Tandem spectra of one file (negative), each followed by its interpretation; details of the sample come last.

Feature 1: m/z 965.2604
(151.0039, 72) (178.9988, 38) (243.0297, 48) [C13H7O5-] (255.0296, 149) (271.0246, 311) (272.0294, 28)
(300.0276, 639) [C15H8O7-•] (301.0346, 281) [C15H9O7-] (609.1473, 999) [C27H29O16-] (610.1507, 154)
Annotation: Best ion formula, uncertain: C43H49O25-. (p = 0.73). CE 27.5.

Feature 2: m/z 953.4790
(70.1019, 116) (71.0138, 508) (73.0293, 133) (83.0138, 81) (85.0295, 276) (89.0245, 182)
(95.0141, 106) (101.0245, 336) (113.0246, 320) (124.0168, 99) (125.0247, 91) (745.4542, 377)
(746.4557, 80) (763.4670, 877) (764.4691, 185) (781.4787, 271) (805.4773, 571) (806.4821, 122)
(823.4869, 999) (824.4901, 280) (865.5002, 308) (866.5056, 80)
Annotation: By mass alone: 125.0247 C6H5O3-, 113.0246 C5H5O3-, 101.0245 C4H5O3-, 95.0141 C5H3O2-, 89.0245 C3H5O3-, 85.0295 C4H5O2-, 83.0138 C4H3O2-, 73.0293 C3H5O2-, 71.0138 C3H3O2-. Commonly read as 113.0246 (hexuronic acid or hexose fragment), 89.0245 (lactate), though other structures fit. CE 27.5.

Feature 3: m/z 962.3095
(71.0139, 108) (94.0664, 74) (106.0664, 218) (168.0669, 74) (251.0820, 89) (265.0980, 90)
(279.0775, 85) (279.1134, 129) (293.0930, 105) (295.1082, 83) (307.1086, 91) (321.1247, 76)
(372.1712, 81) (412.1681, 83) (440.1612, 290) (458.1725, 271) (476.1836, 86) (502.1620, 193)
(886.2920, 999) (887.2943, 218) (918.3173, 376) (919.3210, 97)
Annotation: By mass alone: 168.0669 C8H10NO3-, 106.0664 C7H8N-, 94.0664 C6H8N-, 71.0139 C3H3O2-. CE 27.5.

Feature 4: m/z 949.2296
(71.0139, 63) [C3H3O2-] (115.0039, 129) [C4H3O4-] (121.0297, 31) (133.0145, 276) [C4H5O5-] (149.0247, 184) [C8H5O3-] (151.0040, 71)
(164.0481, 179) [C9H8O3-•] (178.9989, 41) (223.0612, 247) [C11H11O5-] (243.0296, 46) [C13H7O5-] (255.0298, 151) (271.0247, 283)
(272.0297, 28) (300.0277, 673) [C15H8O7-•] (301.0349, 265) [C15H9O7-] (339.0721, 36) (609.1476, 999) [C27H29O16-] (610.1510, 167)
Annotation: [M-H]- of C42H46O25; a weak lead is CC1OC(Oc2c(-c3cc(O)c(O)c(O)c3)oc3cc(O)cc(O)c3c2=O)C(OC2OC(COC(=O)C=Cc3ccc(O)c(O)c3)C(O)C(O)C2OC2OC(CO)C(O)C(O)C2O)C(O)C1O or something close to it. (p = 0.50). CE 27.5.

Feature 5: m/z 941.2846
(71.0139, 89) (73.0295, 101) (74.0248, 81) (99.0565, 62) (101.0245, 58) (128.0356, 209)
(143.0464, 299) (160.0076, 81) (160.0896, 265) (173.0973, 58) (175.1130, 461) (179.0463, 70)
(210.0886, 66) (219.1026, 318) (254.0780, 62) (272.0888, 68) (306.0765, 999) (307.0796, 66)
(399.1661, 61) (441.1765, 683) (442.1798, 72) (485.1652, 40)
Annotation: By mass alone: 143.0464 C5H7N2O3-, 128.0356 C5H6NO3-, 101.0245 C4H5O3-, 99.0565 C4H7N2O-, 74.0248 C2H4NO2-, 73.0295 C3H5O2-, 71.0139 C3H3O2-. CE 27.5.

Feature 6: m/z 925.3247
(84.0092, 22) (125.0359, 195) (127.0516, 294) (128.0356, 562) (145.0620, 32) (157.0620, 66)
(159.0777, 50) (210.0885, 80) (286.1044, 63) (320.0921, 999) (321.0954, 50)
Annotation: By mass alone: 157.0620 C6H9N2O3-, 128.0356 C5H6NO3-, 127.0516 C5H7N2O2-, 125.0359 C5H5N2O2-. CE 27.5.

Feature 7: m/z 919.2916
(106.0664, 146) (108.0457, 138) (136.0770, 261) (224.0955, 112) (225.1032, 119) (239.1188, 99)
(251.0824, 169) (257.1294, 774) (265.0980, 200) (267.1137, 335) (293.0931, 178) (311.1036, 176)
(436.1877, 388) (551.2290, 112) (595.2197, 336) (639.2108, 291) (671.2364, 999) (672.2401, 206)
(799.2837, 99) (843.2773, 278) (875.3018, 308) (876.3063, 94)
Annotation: Losses from the precursor: CO2 to 875.3018. By mass alone: 136.0770 C8H10NO-, 108.0457 C6H6NO-, 106.0664 C7H8N-. CE 27.5.

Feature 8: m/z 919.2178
(71.0139, 62) [C3H3O2-] (115.0039, 128) [C4H3O4-] (133.0145, 289) [C4H5O5-] (134.0376, 290) [C8H6O2-•] (151.0039, 65) (178.9989, 38)
(193.0507, 280) [C10H9O4-] (243.0296, 49) [C13H7O5-] (255.0297, 154) (271.0246, 302) (272.0288, 27) (300.0275, 620) [C15H8O7-•]
(301.0346, 266) [C15H9O7-] (309.0616, 51) [C14H13O8-] (609.1474, 999) [C27H29O16-] (610.1506, 146)
Annotation: Best ion formula, uncertain: C41H43O24-. (p = 0.69). CE 27.5.

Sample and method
Source given for the study: Carica papaya
Instrument: Q Exactive
Dataset: Reference metabolome of Carica papaya, several tissues, redundant spectra removed
